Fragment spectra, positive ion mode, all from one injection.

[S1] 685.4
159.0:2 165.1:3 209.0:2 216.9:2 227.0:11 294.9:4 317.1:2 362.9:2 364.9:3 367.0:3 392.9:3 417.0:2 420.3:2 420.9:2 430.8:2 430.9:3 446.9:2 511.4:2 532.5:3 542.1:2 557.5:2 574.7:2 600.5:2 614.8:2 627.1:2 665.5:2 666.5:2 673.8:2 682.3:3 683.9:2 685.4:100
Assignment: Ion formula C42H63NaO4P+; adduct and structure open. This ion alone may not settle the call. Retention 12.2 min.

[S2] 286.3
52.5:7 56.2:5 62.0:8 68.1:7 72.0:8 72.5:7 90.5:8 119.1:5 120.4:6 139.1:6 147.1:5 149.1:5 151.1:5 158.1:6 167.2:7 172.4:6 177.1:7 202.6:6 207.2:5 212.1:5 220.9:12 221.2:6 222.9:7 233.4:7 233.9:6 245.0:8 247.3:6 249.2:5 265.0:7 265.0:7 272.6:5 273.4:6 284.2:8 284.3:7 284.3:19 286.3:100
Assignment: Best ion formula, uncertain: C18H40NO+. A better scan would help confirm this. Retention 6.4 min.

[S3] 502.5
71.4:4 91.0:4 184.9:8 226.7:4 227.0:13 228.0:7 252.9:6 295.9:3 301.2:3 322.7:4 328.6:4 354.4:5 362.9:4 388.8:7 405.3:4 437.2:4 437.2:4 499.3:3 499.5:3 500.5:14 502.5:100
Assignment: Best ion formula, uncertain: C32H65NNaO+. This ion alone may not settle the call. Retention 11.4 min.

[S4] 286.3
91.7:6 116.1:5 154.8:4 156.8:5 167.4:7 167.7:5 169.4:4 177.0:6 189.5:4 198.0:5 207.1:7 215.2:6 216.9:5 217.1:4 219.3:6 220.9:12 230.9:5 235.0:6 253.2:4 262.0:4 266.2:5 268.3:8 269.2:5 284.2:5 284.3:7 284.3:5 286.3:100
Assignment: Best ion formula, uncertain: C18H40NO+. A better scan would help confirm this. Retention 9.7 min.

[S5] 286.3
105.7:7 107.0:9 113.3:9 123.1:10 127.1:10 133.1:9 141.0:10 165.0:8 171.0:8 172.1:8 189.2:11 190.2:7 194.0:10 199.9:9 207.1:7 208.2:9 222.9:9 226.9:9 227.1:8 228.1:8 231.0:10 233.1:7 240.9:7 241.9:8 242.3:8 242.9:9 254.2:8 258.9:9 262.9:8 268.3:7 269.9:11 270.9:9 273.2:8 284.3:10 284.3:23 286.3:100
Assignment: Best ion formula, uncertain: C18H40NO+. A better scan would help confirm this. Retention 6.4 min.

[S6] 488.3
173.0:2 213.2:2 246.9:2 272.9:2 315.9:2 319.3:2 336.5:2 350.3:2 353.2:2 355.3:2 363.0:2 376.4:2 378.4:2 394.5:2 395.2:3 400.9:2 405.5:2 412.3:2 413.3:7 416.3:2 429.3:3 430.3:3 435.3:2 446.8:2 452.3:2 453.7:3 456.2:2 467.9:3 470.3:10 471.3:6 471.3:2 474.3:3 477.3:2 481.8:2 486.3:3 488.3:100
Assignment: Best ion formula, uncertain: C26H43NNaO6+. A better scan would help confirm this. Retention 3.0 min.

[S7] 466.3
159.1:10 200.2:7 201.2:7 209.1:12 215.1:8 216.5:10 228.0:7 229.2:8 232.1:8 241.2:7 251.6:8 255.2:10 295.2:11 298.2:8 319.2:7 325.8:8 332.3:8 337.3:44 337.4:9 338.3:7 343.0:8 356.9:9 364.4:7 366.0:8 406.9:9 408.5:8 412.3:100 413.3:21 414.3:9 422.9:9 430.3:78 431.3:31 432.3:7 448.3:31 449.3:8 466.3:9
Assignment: Ion formula C26H44NO6+; adduct and structure open. A better scan would help confirm this. Confidence 0.96. Retention 2.9 min.

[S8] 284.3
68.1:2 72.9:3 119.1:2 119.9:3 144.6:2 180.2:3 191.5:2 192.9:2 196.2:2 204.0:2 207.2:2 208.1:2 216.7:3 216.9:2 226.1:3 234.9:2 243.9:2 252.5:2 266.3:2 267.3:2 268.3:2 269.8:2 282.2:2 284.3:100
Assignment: Ion formula C18H38NO+; adduct and structure open. A better scan would help confirm this. Retention 10.1 min.

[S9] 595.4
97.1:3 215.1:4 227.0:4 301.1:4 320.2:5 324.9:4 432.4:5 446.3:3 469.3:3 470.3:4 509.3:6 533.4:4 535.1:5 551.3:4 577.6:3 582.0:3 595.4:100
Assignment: Best ion formula, uncertain: C31H56NaO9+. This ion alone may not settle the call. Retention 6.3 min.

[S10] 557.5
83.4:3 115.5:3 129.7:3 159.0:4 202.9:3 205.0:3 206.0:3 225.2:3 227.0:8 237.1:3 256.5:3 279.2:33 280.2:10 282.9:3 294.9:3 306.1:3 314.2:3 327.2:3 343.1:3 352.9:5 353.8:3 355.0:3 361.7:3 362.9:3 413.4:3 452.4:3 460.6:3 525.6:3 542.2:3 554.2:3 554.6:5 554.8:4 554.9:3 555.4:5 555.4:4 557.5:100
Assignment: Best ion formula, uncertain: C35H66NaO3+. This ion alone may not settle the call. Retention 11.5 min.

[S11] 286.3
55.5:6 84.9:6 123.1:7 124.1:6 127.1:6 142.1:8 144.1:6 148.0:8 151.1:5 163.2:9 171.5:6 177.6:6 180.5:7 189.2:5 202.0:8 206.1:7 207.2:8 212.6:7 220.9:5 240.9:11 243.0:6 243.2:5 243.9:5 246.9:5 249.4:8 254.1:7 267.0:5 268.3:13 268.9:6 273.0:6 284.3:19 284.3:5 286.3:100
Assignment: Best ion formula, uncertain: C18H40NO+. A better scan would help confirm this. Retention 6.5 min.

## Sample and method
Organism: Cyanobacteria
Mass spectrometer: maXis
Preparation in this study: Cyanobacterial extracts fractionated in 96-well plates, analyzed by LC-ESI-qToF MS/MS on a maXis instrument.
Method: LC-ESI-qToF MS/MS, maXis
Study: Cyanobacteria
Accession: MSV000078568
